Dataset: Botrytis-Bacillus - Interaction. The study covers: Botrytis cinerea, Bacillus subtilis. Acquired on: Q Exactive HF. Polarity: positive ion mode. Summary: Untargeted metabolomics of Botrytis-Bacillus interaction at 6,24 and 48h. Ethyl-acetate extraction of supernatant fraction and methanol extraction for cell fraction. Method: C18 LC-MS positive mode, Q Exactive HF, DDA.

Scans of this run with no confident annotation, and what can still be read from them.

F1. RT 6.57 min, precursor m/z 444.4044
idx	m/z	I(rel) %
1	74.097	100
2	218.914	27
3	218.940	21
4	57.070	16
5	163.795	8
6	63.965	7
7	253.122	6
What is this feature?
The ion is C26H54NO4+. This scan alone may not settle the call.
Structure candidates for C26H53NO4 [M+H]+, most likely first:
(1-hydroxy-3-octadecoxypropan-2-yl) N-butylcarbamate, CCCCCCCCCCCCCCCCCCOCC(CO)OC(=O)NCCCC (18%)
not listed (82%)
Peak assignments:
57.070 = C4H9+
74.097 = C4H12N+

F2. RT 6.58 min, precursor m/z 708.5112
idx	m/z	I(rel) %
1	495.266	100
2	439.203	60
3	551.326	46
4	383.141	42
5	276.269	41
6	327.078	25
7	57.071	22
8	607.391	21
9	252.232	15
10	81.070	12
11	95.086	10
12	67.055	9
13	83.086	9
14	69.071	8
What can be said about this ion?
Fragments with one fitting formula: 95.086 C7H11+, 83.086 C6H11+, 81.070 C6H9+, 67.055 C5H7+. No confident formula. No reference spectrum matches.

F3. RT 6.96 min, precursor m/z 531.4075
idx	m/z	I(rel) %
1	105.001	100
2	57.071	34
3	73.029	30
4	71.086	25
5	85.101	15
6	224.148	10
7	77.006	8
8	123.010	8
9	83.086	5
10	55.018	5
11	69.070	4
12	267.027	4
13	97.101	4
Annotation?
[M+H]+ of C30H58O5S; probably CCCCCCCCCCCCOC(=O)CCSCCC(=O)OCCCCCCC(O)CCCCC or a near isomer. Likely class: Carboxylic acids and derivatives.
Structure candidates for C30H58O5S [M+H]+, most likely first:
Didodecyl 3,3'-sulphinylbispropionate, CCCCCCCCCCCCOC(=O)CC[S+]([O-])CCC(=O)OCCCCCCCCCCCC (30%)
CCCCCCCCCCCCOC(=O)CCSCCC(=O)OCCCCCCC(O)CCCCC (5%)
CCCCCCCCCCCCOC(=O)CCSCC(O)C(=O)OCCCCCCCCCCCC (4%)
CC(C)CCCCCCCCCOC(=O)CC[S+]([O-])CCC(=O)OCCCCCCCCCC(C)C (in silico) (3%)
CCCCCCCCCCCCOC(=O)CCSCCC(=O)OCCCCCCCCCCCCO (in silico) (3%)
not listed (55%)
Peak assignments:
55.018 = C3H3O+
57.071 = C4H9+
69.070 = C5H9+
71.086 = C5H11+
73.029 = C3H5O2+
77.006 = C2H5OS+
83.086 = C6H11+
85.101 = C6H13+
97.101 = C7H13+
105.001 = C3H5O2S+
123.010 = C3H7O3S+

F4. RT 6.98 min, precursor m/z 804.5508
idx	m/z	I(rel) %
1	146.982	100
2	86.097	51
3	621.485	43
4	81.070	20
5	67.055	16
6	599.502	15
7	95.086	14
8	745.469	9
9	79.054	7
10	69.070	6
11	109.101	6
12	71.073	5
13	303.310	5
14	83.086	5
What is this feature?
A weak lead: PC 36:4, C44H80NO8P, [M+Na]+.
Peak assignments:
67.055 = C5H7+
69.070 = C5H9+
79.054 = C6H7+
81.070 = C6H9+
83.086 = C6H11+
86.097 = C5H12N+
95.086 = C7H11+
109.101 = C8H13+
146.982 = C2H5NaO4P+

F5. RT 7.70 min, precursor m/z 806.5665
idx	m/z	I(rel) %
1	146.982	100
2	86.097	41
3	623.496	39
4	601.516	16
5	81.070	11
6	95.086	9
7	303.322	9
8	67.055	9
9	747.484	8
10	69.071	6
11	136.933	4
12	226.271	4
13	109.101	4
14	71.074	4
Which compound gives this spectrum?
C44H82NNaO8P+; most likely C44H82NO8P as [M+Na]+. No structure assigned. Likely class: Glycerophospholipids.
Peak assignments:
67.055 = C5H7+
69.071 = C5H9+
81.070 = C6H9+
86.097 = C5H12N+
95.086 = C7H11+
109.101 = C8H13+
146.982 = C2H5NaO4P+
601.516 = C37H70NaO4+

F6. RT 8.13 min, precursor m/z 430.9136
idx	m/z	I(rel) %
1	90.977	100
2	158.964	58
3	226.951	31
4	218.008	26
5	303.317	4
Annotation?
Reads as salt cluster ion (C6H6O12Na7+).

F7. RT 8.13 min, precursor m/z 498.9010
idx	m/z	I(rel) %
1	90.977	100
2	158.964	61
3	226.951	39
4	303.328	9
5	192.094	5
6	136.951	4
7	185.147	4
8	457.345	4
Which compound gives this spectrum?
Reads as salt cluster ion (C7H3O10F6Na6+).

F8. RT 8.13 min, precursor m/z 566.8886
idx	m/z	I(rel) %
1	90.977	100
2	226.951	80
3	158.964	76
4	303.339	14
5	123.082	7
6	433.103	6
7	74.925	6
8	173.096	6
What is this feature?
Likely inorganic or metal-containing ion.

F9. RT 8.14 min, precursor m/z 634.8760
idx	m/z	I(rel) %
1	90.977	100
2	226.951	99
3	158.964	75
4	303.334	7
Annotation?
Likely inorganic or metal-containing ion.

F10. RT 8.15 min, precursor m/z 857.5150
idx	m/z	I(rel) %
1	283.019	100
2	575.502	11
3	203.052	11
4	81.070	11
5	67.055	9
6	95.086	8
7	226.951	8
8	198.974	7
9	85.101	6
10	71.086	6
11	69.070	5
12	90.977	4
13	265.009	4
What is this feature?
C43H79NaO13P+; most likely C43H79O13P as [M+Na]+. No structure assigned. Likely class: Glycerophospholipids.
Peak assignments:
67.055 = C5H7+
69.070 = C5H9+
71.086 = C5H11+
81.070 = C6H9+
85.101 = C6H13+
95.086 = C7H11+
203.052 = C6H12NaO6+
265.009 = C6H11NaO8P+
283.019 = C6H13NaO9P+
575.502 = C35H68NaO4+

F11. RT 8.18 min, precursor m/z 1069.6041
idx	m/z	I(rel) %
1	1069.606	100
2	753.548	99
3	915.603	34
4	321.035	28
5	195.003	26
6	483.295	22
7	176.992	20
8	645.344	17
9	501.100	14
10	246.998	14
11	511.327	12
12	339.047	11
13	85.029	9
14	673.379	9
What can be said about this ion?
Best ion formula, uncertain: C50H95NaO20P+.
Peak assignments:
85.029 = C4H5O2+
176.992 = C3H7NaO5P+
195.003 = C3H9NaO6P+
246.998 = C6H9NaO7P+
511.327 = C28H47O8+
753.548 = C41H78NaO10+
1069.606 = C50H95NaO20P+ (precursor)

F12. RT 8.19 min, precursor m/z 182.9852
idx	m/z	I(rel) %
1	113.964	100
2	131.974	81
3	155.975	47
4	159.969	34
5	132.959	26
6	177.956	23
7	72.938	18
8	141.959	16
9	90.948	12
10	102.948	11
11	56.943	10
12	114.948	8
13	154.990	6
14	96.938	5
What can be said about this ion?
Likely inorganic or metal-containing ion.

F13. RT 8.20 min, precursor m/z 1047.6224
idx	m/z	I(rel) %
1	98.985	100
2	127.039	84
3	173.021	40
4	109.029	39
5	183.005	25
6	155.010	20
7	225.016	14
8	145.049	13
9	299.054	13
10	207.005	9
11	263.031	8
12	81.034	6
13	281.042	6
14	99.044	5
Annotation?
Best ion formula, uncertain: C50H96O20P+.
Peak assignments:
81.034 = C5H5O+
98.985 = H4O4P+
99.044 = C5H7O2+
109.029 = C6H5O2+
127.039 = C6H7O3+
145.049 = C6H9O4+
155.010 = C3H8O5P+
173.021 = C3H10O6P+
183.005 = C4H8O6P+
207.005 = C6H8O6P+
225.016 = C6H10O7P+
281.042 = C9H14O8P+
299.054 = C9H16O9P+

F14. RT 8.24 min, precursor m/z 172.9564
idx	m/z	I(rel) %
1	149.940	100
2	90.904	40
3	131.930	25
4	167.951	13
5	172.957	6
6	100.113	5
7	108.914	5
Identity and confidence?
Likely inorganic or metal-containing ion.

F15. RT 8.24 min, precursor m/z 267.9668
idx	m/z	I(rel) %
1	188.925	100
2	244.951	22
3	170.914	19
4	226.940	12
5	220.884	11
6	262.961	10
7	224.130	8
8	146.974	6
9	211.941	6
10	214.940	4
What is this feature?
Likely inorganic or metal-containing ion.
